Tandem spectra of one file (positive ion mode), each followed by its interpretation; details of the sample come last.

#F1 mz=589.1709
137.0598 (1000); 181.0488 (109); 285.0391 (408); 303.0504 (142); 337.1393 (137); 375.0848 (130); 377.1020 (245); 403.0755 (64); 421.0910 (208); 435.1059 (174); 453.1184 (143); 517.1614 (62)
Tentative composition C32H29O11+. Elutes at 383 s.
Peak formulas, by exact mass: 137.0598 = C8H9O2+; 181.0488 = C9H9O4+; 285.0391 = C15H9O6+; 303.0504 = C15H11O7+; 375.0848 = C22H15O6+; 377.1020 = C22H17O6+; 421.0910 = C23H17O8+ (loss of C9H12O3); 435.1059 = C24H19O8+ (loss of C8H10O3); 453.1184 = C24H21O9+ (loss of C8H8O2)

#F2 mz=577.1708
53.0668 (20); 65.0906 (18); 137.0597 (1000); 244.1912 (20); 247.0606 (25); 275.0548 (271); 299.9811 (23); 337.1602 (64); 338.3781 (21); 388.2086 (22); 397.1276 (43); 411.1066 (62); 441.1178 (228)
Tentative composition C31H29O11+. Elutes at 396 s.
Peak formulas, by exact mass: 137.0597 = C8H9O2+; 275.0548 = C14H11O6+; 337.1602 = C25H21O+; 397.1276 = C22H21O7+ (loss of C9H8O4); 411.1066 = C22H19O8+ (loss of C9H10O3); 441.1178 = C23H21O9+ (loss of C8H8O2)

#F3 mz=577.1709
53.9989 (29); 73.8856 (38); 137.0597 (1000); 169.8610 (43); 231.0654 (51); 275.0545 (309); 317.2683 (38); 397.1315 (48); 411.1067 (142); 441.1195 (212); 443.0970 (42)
Tentative composition C31H29O11+. Elutes at 398 s.
Peak formulas, by exact mass: 137.0597 = C8H9O2+; 231.0654 = C13H11O4+; 275.0545 = C14H11O6+; 411.1067 = C22H19O8+ (loss of C9H10O3); 441.1195 = C23H21O9+ (loss of C8H8O2); 443.0970 = C22H19O10+ (loss of C9H10O)

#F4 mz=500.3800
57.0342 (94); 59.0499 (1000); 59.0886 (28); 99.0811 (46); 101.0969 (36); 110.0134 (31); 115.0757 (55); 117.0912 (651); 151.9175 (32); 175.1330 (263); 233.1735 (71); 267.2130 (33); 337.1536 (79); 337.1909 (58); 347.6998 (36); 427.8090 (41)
Likely PPG (8), CC(O)COC(C)COC(C)COC(C)COC(C)COC(C)COC(C)COC(C)CO (C24H50O9, [M+NH4]+). Elutes at 398 s.
Peak formulas, by exact mass: 57.0342 = C3H5O+; 59.0499 = C3H7O+; 99.0811 = C6H11O+; 115.0757 = C6H11O2+; 117.0912 = C6H13O2+; 175.1330 = C9H19O3+
Ranked candidates for C24H50O9 [M+NH4]+: PPG (8), CC(O)COC(C)COC(C)COC(C)COC(C)COC(C)COC(C)COC(C)CO, p=0.72; CC(O)COC(C)COC(C)COC(C)COCC(C)OCC(C)OCC(C)OCC(C)O, p=0.06; not listed, p=0.22

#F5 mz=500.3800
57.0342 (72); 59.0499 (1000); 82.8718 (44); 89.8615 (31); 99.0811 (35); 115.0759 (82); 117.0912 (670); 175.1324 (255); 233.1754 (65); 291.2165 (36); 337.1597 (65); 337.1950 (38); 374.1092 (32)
Likely PPG (8), CC(O)COC(C)COC(C)COC(C)COC(C)COC(C)COC(C)COC(C)CO (C24H50O9, [M+NH4]+). Class: Organooxygen compounds. Elutes at 399 s.
Peak formulas, by exact mass: 57.0342 = C3H5O+; 59.0499 = C3H7O+; 115.0759 = C6H11O2+; 117.0912 = C6H13O2+; 175.1324 = C9H19O3+; 233.1754 = C12H25O4+
Ranked candidates for C24H50O9 [M+NH4]+: PPG (8), CC(O)COC(C)COC(C)COC(C)COC(C)COC(C)COC(C)COC(C)CO, p=0.72; CC(O)COC(C)COC(C)COC(C)COCC(C)OCC(C)OCC(C)OCC(C)O, p=0.06; not listed, p=0.22

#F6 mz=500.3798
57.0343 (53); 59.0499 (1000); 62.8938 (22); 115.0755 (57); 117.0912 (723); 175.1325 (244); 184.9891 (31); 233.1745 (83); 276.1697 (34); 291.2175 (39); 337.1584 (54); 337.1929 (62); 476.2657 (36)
Likely PPG (8), CC(O)COC(C)COC(C)COC(C)COC(C)COC(C)COC(C)COC(C)CO (C24H50O9, [M+NH4]+). Elutes at 400 s.
Peak formulas, by exact mass: 57.0343 = C3H5O+; 59.0499 = C3H7O+; 115.0755 = C6H11O2+; 117.0912 = C6H13O2+; 175.1325 = C9H19O3+; 233.1745 = C12H25O4+
Ranked candidates for C24H50O9 [M+NH4]+: PPG (8), CC(O)COC(C)COC(C)COC(C)COC(C)COC(C)COC(C)COC(C)CO, p=0.72; CC(O)COC(C)COC(C)COC(C)COCC(C)OCC(C)OCC(C)OCC(C)O, p=0.06; not listed, p=0.22

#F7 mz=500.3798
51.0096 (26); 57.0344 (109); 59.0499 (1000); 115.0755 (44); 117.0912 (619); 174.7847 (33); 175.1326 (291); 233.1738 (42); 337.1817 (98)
Likely PPG (8), CC(O)COC(C)COC(C)COC(C)COC(C)COC(C)COC(C)COC(C)CO (C24H50O9, [M+NH4]+). Elutes at 400 s.
Peak formulas, by exact mass: 57.0344 = C3H5O+; 59.0499 = C3H7O+; 115.0755 = C6H11O2+; 117.0912 = C6H13O2+; 175.1326 = C9H19O3+; 233.1738 = C12H25O4+
Ranked candidates for C24H50O9 [M+NH4]+: PPG (8), CC(O)COC(C)COC(C)COC(C)COC(C)COC(C)COC(C)COC(C)CO, p=0.72; CC(O)COC(C)COC(C)COC(C)COCC(C)OCC(C)OCC(C)OCC(C)O, p=0.06; not listed, p=0.22

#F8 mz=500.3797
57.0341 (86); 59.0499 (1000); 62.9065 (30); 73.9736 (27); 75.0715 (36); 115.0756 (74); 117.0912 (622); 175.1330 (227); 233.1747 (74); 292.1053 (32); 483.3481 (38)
Likely PPG (8), CC(O)COC(C)COC(C)COC(C)COC(C)COC(C)COC(C)COC(C)CO (C24H50O9, [M+NH4]+). Class: Organooxygen compounds. Elutes at 402 s.
Peak formulas, by exact mass: 57.0341 = C3H5O+; 59.0499 = C3H7O+; 115.0756 = C6H11O2+; 117.0912 = C6H13O2+; 175.1330 = C9H19O3+; 233.1747 = C12H25O4+
Ranked candidates for C24H50O9 [M+NH4]+: PPG (8), CC(O)COC(C)COC(C)COC(C)COC(C)COC(C)COC(C)COC(C)CO, p=0.72; CC(O)COC(C)COC(C)COC(C)COCC(C)OCC(C)OCC(C)OCC(C)O, p=0.06; not listed, p=0.22

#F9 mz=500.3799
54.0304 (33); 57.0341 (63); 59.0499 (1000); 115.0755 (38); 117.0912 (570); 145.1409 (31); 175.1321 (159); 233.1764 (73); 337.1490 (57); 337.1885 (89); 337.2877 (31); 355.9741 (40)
Likely PPG (8), CC(O)COC(C)COC(C)COC(C)COC(C)COC(C)COC(C)COC(C)CO (C24H50O9, [M+NH4]+). Class: Organooxygen compounds. Elutes at 402 s.
Peak formulas, by exact mass: 57.0341 = C3H5O+; 59.0499 = C3H7O+; 117.0912 = C6H13O2+; 175.1321 = C9H19O3+
Ranked candidates for C24H50O9 [M+NH4]+: PPG (8), CC(O)COC(C)COC(C)COC(C)COC(C)COC(C)COC(C)COC(C)CO, p=0.72; CC(O)COC(C)COC(C)COC(C)COCC(C)OCC(C)OCC(C)OCC(C)O, p=0.06; not listed, p=0.22

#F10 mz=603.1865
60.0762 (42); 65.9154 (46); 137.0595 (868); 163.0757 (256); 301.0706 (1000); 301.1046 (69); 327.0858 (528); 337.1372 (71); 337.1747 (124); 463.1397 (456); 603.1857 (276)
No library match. Tentative formulas, best first: C21H35N2O18+ 0.15. Elutes at 402 s.

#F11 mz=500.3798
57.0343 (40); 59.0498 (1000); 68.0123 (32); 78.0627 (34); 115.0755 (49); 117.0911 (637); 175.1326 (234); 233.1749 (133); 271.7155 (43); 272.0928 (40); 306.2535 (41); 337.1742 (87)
Likely PPG (8), CC(O)COC(C)COC(C)COC(C)COC(C)COC(C)COC(C)COC(C)CO (C24H50O9, [M+NH4]+). Class: Organooxygen compounds. Elutes at 403 s.
Peak formulas, by exact mass: 57.0343 = C3H5O+; 59.0498 = C3H7O+; 115.0755 = C6H11O2+; 117.0911 = C6H13O2+; 175.1326 = C9H19O3+; 233.1749 = C12H25O4+
Ranked candidates for C24H50O9 [M+NH4]+: PPG (8), CC(O)COC(C)COC(C)COC(C)COC(C)COC(C)COC(C)COC(C)CO, p=0.72; CC(O)COC(C)COC(C)COC(C)COCC(C)OCC(C)OCC(C)OCC(C)O, p=0.06; not listed, p=0.22

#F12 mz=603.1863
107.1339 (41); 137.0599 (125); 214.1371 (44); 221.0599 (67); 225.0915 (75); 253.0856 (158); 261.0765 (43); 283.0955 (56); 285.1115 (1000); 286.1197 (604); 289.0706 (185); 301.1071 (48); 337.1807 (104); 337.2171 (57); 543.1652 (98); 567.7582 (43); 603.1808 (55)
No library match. Tentative formulas, best first: C33H31O11+ 0.74. If right, neutral C33H30O11, [M+H]+. Assuming C33H31O11+: peaks explained: 543.1652 C31H27O9+, 337.1807 C22H25O3+, 301.1071 C17H17O5+, 289.0706 C15H13O6+, 285.1115 C17H17O4+, 283.0955 C17H15O4+, 261.0765 C14H13O5+, 253.0856 C16H13O3+, 225.0915 C15H13O2+, 221.0599 C15H9O2+, 137.0599 C8H9O2+. Elutes at 407 s.

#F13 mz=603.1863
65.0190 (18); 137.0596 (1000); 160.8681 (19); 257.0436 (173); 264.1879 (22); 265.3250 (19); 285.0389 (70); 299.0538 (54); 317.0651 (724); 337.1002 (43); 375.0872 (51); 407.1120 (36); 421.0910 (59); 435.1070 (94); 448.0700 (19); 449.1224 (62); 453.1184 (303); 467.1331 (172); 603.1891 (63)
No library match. Tentative formulas, best first: C33H31O11+ 0.74. If right, neutral C33H30O11, [M+H]+. Assuming C33H31O11+: main product ions: 467.1331 C25H23O9+, 453.1184 C24H21O9+, 449.1224 C25H21O8+, 435.1070 C24H19O8+, 421.0910 C23H17O8+, 375.0872 C22H15O6+, 317.0651 C16H13O7+, 299.0538 C16H11O6+, 285.0389 C15H9O6+, 257.0436 C14H9O5+, 137.0596 C8H9O2+. Elutes at 411 s.

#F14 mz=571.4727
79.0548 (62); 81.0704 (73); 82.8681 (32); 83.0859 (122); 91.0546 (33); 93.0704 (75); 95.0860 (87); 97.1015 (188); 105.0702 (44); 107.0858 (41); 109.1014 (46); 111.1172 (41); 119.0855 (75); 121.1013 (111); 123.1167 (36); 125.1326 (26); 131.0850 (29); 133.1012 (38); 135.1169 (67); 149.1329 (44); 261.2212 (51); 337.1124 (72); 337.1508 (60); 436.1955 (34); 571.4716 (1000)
Tentative composition C37H63O4+. Elutes at 416 s.
Peak formulas, by exact mass: 79.0548 = C6H7+; 81.0704 = C6H9+; 83.0859 = C6H11+; 91.0546 = C7H7+; 93.0704 = C7H9+; 95.0860 = C7H11+; 97.1015 = C7H13+; 105.0702 = C8H9+; 107.0858 = C8H11+; 109.1014 = C8H13+; 111.1172 = C8H15+; 119.0855 = C9H11+; 121.1013 = C9H13+; 123.1167 = C9H15+; 125.1326 = C9H17+; 131.0850 = C10H11+; 133.1012 = C10H13+; 135.1169 = C10H15+; 149.1329 = C11H17+; 261.2212 = C18H29O+; 571.4716 = C37H63O4+ precursor

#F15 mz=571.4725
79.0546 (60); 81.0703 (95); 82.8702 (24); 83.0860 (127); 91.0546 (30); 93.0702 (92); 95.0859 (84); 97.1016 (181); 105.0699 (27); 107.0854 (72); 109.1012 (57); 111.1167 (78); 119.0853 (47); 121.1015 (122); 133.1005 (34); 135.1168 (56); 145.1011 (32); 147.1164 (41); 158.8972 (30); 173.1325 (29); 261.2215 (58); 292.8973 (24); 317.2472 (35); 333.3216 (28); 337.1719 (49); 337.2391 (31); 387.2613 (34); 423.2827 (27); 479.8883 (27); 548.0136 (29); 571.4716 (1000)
Tentative composition C37H63O4+. Elutes at 416 s.
Peak formulas, by exact mass: 79.0546 = C6H7+; 81.0703 = C6H9+; 83.0860 = C6H11+; 91.0546 = C7H7+; 93.0702 = C7H9+; 95.0859 = C7H11+; 97.1016 = C7H13+; 105.0699 = C8H9+; 107.0854 = C8H11+; 109.1012 = C8H13+; 111.1167 = C8H15+; 119.0853 = C9H11+; 121.1015 = C9H13+; 133.1005 = C10H13+; 135.1168 = C10H15+; 145.1011 = C11H13+; 147.1164 = C11H15+; 173.1325 = C13H17+; 261.2215 = C18H29O+; 317.2472 = C21H33O2+; 337.2391 = C20H33O4+; 571.4716 = C37H63O4+ precursor

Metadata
Organism: Encephalartos altensteinii
MS platform: Orbitrap Fusion
Setting: botanical garden, adult live plants
Material: stem
Data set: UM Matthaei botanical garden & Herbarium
